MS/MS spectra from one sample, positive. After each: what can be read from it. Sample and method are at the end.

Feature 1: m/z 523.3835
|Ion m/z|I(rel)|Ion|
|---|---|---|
|53.0020|50|C3HO+|
|57.0332|1000|C3H5O+|
|59.0488|480|C3H7O+|
|61.0305|48||
|70.0647|40||
|75.0435|109|C3H7O2+|
|81.0696|274|C6H9+|
|81.1131|43||
|87.9082|45||
|97.0641|151|C6H9O+|
|97.8600|47||
|99.0803|286|C6H11O+|
|101.0950|70|C6H13O+|
|111.9052|47||
|115.0750|739|C6H11O2+|
|117.0902|170|C6H13O2+|
|122.1566|48||
|123.9674|50||
|157.1223|389|C9H17O2+|
|160.1423|51||
|160.1543|48||
|182.0132|68||
|184.1398|74||
|291.1283|44||
|320.2560|51||
|328.8010|83||
|333.6607|43||
|372.1229|55||
|482.8814|48||
|503.9513|48||
Call: C27H55O9+; most likely C27H54O9 as [M+H]+. No structure assigned. Class: Organooxygen compounds. (p = 0.90). tR 17.8 min.
Chance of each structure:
- PPG (9), CC(O)COC(C)COC(C)COC(C)COC(C)COC(C)COC(C)COC(C)COC(C)CO as [M+H-H2O]+ 0.16
- C=CCOCC(C)OCC(C)OCC(C)OCC(C)OCC(C)OCC(C)OCC(C)OCC(C)O as [M+H]+ (in silico) 0.14
- C=CCOC(C)COC(C)COC(C)COC(C)COC(C)COC(C)COC(C)COC(C)CO as [M+H]+ (in silico) 0.03
- something else 0.67

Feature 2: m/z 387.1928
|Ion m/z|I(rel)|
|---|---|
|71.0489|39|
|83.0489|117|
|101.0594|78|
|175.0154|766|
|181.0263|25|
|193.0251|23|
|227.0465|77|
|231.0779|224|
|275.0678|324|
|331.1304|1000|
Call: Neutral losses: C4H8 to 331.1304. Candidate ion formulas, none certain: C19H32O6P+ 0.51. If right, neutral C19H31O6P, [M+H]+. Assuming C19H32O6P+: fragments: 331.1304 C15H24O6P+, 275.0678 C11H16O6P+, 231.0779 C10H16O4P+, 227.0465 C10H12O4P+, 175.0154 C6H8O4P+, 101.0594 C5H9O2+, 83.0489 C5H7O+. tR 19.5 min.

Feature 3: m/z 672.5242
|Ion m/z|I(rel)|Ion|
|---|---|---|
|59.9416|53||
|64.0083|54||
|71.0855|195|C5H11+|
|72.0973|65||
|85.1009|252|C6H13+|
|87.0437|60|C4H7O2+|
|89.0593|1000|C4H9O2+|
|133.0856|425|C6H13O3+|
|145.9867|57||
|170.1213|54||
|177.1117|101|C8H17O4+|
|185.0317|55||
|399.9877|53||
Call: Tentatively CCCCCCCCCCCCCCOCCOCCOCCOCCOCCOCCOCCOCCOCCOCCO or a related isomer (C34H70O11, [M+NH4]+). Class: Organooxygen compounds. (p = 0.57). tR 20.7 min.
Chance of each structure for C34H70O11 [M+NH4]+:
- CCCCCCCCCCCCCCOCCOCCOCCOCCOCCOCCOCCOCCOCCOCCO 0.57
- something else 0.43

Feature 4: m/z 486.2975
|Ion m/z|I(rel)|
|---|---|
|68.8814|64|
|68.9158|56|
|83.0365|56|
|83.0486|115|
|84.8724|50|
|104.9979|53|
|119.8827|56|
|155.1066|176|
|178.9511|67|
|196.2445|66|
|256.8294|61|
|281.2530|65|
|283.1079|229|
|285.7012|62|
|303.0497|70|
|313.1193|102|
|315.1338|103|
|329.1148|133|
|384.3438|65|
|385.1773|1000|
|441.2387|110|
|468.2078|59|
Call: Neutral losses: C2H7N to 441.2387. Candidate ion formulas, none certain: C25H45NO6P+ 0.50. If right, neutral C25H44NO6P, [M+H]+. Assuming C25H45NO6P+: main product ions: 441.2387 C23H38O6P+, 385.1773 C19H30O6P+, 329.1148 C15H22O6P+, 315.1338 C15H24O5P+, 313.1193 C15H22O5P+, 283.1079 C14H20O4P+, 155.1066 C9H15O2+, 83.0486 C5H7O+. tR 20.2 min.

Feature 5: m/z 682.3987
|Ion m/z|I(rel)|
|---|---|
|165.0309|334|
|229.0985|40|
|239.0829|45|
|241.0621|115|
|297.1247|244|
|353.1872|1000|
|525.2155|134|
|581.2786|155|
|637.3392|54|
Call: No annotation. tR 21.3 min.

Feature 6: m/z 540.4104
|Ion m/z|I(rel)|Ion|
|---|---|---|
|59.0489|48|C3H7O+|
|87.0438|30||
|89.0594|238|C4H9O2+|
|117.0544|1000|C5H9O3+|
|133.0857|194|C6H13O3+|
|161.0807|74|C7H13O4+|
|177.1123|30||
Call: [M+NH4]+ of C27H54O9; probably CCCCCCCCCCCCOCCOCCOCCOCCOCCOCCOCC(=O)OC or a near isomer. Class: Carboxylic acids and derivatives. (p = 0.76). tR 20.0 min.
Chance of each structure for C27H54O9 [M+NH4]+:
- CCCCCCCCCCCCOCCOCCOCCOCCOCCOCCOCC(=O)OC 0.76
- something else 0.24

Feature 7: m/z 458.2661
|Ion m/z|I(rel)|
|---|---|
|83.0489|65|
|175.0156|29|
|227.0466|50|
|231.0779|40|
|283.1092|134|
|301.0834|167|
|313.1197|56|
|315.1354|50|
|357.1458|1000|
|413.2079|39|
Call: Candidate ion formulas, none certain: C23H41NO6P+ 0.70. If right, neutral C23H40NO6P, [M+H]+. Assuming C23H41NO6P+: fragments: 357.1458 C17H26O6P+, 315.1354 C15H24O5P+, 313.1197 C15H22O5P+, 301.0834 C13H18O6P+, 283.1092 C14H20O4P+, 227.0466 C10H12O4P+, 83.0489 C5H7O+. tR 19.0 min.

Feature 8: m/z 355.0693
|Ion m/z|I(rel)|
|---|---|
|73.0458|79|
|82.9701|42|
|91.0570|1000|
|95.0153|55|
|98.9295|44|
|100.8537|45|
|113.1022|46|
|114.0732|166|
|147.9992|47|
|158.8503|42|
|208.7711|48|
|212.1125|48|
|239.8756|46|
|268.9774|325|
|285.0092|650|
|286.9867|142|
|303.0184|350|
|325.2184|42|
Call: Reads as siloxane background ion. A better scan would help confirm this. (p = 0.93). tR 20.5 min.

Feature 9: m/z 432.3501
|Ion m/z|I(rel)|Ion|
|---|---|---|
|67.0538|80|C5H7+|
|69.0696|311|C5H9+|
|79.0209|169|C2H7OS+|
|81.0694|294|C6H9+|
|83.0851|322|C6H11+|
|93.0693|64|C7H9+|
|95.0851|396|C7H11+|
|97.0640|69|C6H9O+|
|97.1008|395|C7H13+|
|100.0748|102|C5H10NO+|
|107.0844|97|C8H11+|
|109.1010|333|C8H13+|
|111.1158|136|C8H15+|
|114.0903|100|C6H12NO+|
|119.0846|104|C9H11+|
|121.1006|177|C9H13+|
|123.1165|231|C9H15+|
|125.0950|86|C8H13O+|
|128.1064|71|C7H14NO+|
|133.1000|146|C10H13+|
|135.1164|163|C10H15+|
|137.1317|82|C10H17+|
|147.1157|146|C11H15+|
|149.1313|92|C11H17+|
|151.1473|94|C11H19+|
|161.1319|171|C12H17+|
|163.1471|128|C12H19+|
|175.1466|118||
|205.1942|74|C15H25+|
|210.1829|79||
|219.2100|72|C16H27+|
|242.2113|228|C14H28NO2+ (loss of C10H22OS)|
|301.2889|304|C22H37+ (loss of C2H13NO3S)|
|319.2986|568|C22H39O+ (loss of C2H11NO2S)|
|336.3252|1000|C22H42NO+ (loss of C2H8O2S)|
|368.3509|733|C23H46NO2+ (loss of CH4OS)|
Call: Tentative composition C24H50NO3S+. (p = 0.76). tR 19.4 min.

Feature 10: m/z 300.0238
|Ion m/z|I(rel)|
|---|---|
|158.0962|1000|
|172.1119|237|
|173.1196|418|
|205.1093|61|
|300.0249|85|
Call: Not annotated. tR 17.8 min.

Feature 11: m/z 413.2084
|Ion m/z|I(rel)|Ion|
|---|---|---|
|57.0693|20||
|83.0488|477|C5H7O+|
|109.0639|26||
|127.0746|35||
|175.0154|221|C6H8O4P+|
|227.0465|566|C10H12O4P+ (loss of C11H22O2)|
|231.0779|116|C10H16O4P+ (loss of C11H18O2)|
|257.0566|87|C11H14O5P+ (loss of C10H20O)|
|259.0724|74|C11H16O5P+ (loss of C10H18O)|
|283.1091|584|C14H20O4P+ (loss of C7H14O2)|
|301.0830|568|C13H18O6P+ (loss of C8H16)|
|313.1195|273|C15H22O5P+ (loss of C6H12O)|
|315.1355|156|C15H24O5P+ (loss of C6H10O)|
|357.1456|1000|C17H26O6P+ (loss of C4H8)|
Call: Tentative composition C21H34O6P+. (p = 0.53). tR 19.0 min.

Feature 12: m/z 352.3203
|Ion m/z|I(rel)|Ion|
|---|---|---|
|57.0695|91|C4H9+|
|67.0538|322|C5H7+|
|69.0695|122|C5H9+|
|71.0851|195|C5H11+|
|81.0695|873|C6H9+|
|83.0851|167|C6H11+|
|93.0696|101|C7H9+|
|95.0851|1000|C7H11+|
|97.1007|143|C7H13+|
|107.0848|111|C8H11+|
|109.1007|698|C8H13+|
|111.1165|58|C8H15+|
|119.0857|60|C9H11+|
|121.1008|156|C9H13+|
|123.1164|479|C9H15+|
|133.1006|92|C10H13+|
|135.1164|152|C10H15+|
|137.1322|205|C10H17+|
|141.1270|275|C9H17O+|
|145.1012|47|C11H13+|
|147.1161|63|C11H15+|
|149.1319|107|C11H17+|
|151.1115|48|C10H15O+|
|151.1477|100|C11H19+|
|153.1272|52|C10H17O+ (loss of C12H25NO)|
|161.1319|221|C12H17+ (loss of C10H25NO2)|
|163.1479|82|C12H19+ (loss of C10H23NO2)|
|169.1585|72|C11H21O+ (loss of C11H21NO)|
|173.1319|61|C13H17+ (loss of C9H25NO2)|
|175.1483|50|C13H19+ (loss of C9H23NO2)|
|179.1427|78|C12H19O+ (loss of C10H23NO)|
|195.1735|160|C13H23O+ (loss of C9H19NO)|
|299.2717|59|C22H35+ (loss of 2 H2O + NH3)|
|307.3004|47||
|317.2834|130|C22H37O+ (loss of H2O + NH3)|
|335.2934|336|C22H39O2+ (loss of NH3)|
Call: A weak lead: FA 22:3, C22H38O2, [M+NH4]+. (p = 0.54). tR 20.3 min.

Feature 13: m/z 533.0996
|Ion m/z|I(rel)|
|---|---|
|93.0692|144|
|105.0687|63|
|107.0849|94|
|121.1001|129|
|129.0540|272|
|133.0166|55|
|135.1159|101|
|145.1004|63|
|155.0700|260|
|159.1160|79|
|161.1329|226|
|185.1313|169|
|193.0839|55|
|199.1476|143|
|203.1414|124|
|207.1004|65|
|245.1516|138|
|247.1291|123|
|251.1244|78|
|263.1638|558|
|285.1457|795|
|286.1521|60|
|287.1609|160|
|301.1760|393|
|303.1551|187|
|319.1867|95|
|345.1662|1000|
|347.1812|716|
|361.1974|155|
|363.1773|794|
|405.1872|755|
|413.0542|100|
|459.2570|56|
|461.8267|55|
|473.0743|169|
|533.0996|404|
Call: Fragments with one fitting formula: 159.1160 C12H15+, 155.0700 C8H11O3+, 145.1004 C11H13+, 135.1159 C10H15+, 129.0540 C6H9O3+, 107.0849 C8H11+, 93.0692 C7H9+. tR 18.8 min.

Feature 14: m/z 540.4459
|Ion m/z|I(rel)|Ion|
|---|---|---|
|53.9594|23||
|57.0695|128|C4H9+|
|71.0852|203|C5H11+|
|73.0644|53|C4H9O+|
|85.1007|215|C6H13+|
|89.0593|1000||
|92.0067|25||
|107.0696|83|C4H11O3+|
|117.0901|32||
|127.0907|26||
|130.0855|32||
|133.0855|479||
|135.0690|26||
|149.1311|25||
|152.8452|27||
|177.1109|89||
|256.2617|82||
|258.9866|28||
|293.3326|29||
|309.9380|30||
|311.2928|49||
|512.3035|28||
Call: Tentatively CCCCCCCCCCCCCCOCCOCCOCCOCCOCCOCCOCCO or a related isomer (C28H58O8, [M+NH4]+). Class: Organooxygen compounds. (p = 0.52). tR 20.8 min.
Chance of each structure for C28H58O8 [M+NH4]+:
- CCCCCCCCCCCCCCOCCOCCOCCOCCOCCOCCOCCO 0.45
- something else 0.55

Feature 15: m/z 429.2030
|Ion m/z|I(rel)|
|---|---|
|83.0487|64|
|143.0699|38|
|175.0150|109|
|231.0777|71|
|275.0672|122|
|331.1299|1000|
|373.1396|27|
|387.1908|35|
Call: Candidate ion formulas, none certain: C21H34O7P+ 0.73; C26H30NaO4+ 0.22. If right, neutral C21H33O7P, [M+H]+. Assuming C21H34O7P+: assigned ions: 331.1299 C15H24O6P+, 275.0672 C11H16O6P+, 231.0777 C10H16O4P+, 175.0150 C6H8O4P+, 83.0487 C5H7O+. tR 17.8 min.

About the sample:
Source given for the study: environmental samples
Acquired on: Q Exactive
Study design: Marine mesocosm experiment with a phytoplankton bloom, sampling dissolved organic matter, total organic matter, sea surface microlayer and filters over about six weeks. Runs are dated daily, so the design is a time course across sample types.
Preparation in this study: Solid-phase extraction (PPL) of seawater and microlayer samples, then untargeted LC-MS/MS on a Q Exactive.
Material: sea surface microlayer
Setting: seaspray mesocosm
Extract: solid-phase extraction (PPL)
Data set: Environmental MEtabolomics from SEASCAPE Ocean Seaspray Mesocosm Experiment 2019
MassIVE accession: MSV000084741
